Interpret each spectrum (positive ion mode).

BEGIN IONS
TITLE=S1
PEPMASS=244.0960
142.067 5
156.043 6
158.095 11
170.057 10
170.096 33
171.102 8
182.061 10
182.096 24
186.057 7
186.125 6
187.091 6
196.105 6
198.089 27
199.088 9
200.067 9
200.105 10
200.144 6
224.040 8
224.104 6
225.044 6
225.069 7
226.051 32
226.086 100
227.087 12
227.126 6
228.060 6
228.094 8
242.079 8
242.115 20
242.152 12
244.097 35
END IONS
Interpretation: Best ion formula, uncertain: C14H14NO3+. Estimated probability 0.66. Retention time: 184 s.
Peak formulas, by exact mass: 170.096: C12H12N+ (C2H2O3 lost); 182.096: C13H12N+ (CH2O3 lost); 226.086: C14H12NO2+ (H2O lost); 244.097: C14H14NO3+ precursor

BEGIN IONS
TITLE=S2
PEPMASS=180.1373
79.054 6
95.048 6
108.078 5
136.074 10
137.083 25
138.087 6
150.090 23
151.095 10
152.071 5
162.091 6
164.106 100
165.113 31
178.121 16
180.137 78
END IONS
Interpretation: Fragments with one fitting formula: 79.054 C6H7+. No formula scored well. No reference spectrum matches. Retention time: 188 s.

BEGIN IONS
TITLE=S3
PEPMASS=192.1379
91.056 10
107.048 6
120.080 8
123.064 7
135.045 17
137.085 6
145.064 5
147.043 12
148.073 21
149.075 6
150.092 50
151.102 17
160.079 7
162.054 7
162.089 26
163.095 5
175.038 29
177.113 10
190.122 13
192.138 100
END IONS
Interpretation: Likely formula C12H17NO ([M+H]+, ion C12H18NO+). Retention time: 192 s.

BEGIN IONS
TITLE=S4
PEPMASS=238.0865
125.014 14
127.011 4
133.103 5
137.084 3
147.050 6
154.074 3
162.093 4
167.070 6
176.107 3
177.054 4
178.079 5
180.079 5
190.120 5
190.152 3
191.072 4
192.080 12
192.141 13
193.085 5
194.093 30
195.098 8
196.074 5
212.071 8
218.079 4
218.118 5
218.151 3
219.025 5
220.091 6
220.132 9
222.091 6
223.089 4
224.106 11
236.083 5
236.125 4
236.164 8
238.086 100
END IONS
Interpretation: Likely formula C15H11NO2 ([M+H]+, ion C15H12NO2+). Retention time: 195 s.

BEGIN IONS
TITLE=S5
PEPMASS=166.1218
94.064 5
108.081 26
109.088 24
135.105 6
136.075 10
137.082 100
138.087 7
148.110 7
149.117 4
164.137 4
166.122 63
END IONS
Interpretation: Composition C10H16NO+; not identified further. Retention time: 196 s.

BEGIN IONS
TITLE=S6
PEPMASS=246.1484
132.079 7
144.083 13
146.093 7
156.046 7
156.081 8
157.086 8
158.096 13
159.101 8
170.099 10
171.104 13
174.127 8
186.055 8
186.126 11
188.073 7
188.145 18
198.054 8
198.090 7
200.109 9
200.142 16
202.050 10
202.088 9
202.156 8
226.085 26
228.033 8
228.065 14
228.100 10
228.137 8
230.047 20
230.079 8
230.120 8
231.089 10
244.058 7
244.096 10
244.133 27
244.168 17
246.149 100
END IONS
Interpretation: Precursor loses H2O to 228.137, CH2O2 to 200.142. Fragments with one fitting formula: 158.096 C11H12N+, 156.081 C11H10N+. No formula scored well. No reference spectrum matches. Retention time: 200 s.

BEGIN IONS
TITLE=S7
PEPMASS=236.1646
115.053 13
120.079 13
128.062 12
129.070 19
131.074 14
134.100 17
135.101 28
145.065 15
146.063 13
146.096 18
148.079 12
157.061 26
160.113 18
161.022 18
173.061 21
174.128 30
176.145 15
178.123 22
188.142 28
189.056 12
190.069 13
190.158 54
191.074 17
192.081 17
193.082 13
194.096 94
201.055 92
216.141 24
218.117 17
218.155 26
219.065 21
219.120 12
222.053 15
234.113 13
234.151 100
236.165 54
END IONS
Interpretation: Composition C14H22NO2+; not identified further. Much of the strong signal is not assigned to this ion. Retention time: 202 s.

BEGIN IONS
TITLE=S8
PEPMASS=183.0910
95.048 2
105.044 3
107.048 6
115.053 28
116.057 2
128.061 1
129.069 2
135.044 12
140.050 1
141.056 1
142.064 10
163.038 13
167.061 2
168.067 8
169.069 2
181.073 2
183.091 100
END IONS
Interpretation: Composition C12H11N2+; not identified further. Retention time: 203 s.

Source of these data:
Source given for the study: food metagenome
Mass spectrometer: maXis
Preparation in this study: Standard ethanol extraction; C18 reversed-phase UHPLC on a Bruker maXis Impact, positive-mode LC-MS/MS.
This injection: extract: ethanol; method: C18 RP-UHPLC, positive mode, maXis Impact; material: black soil amendment
Study: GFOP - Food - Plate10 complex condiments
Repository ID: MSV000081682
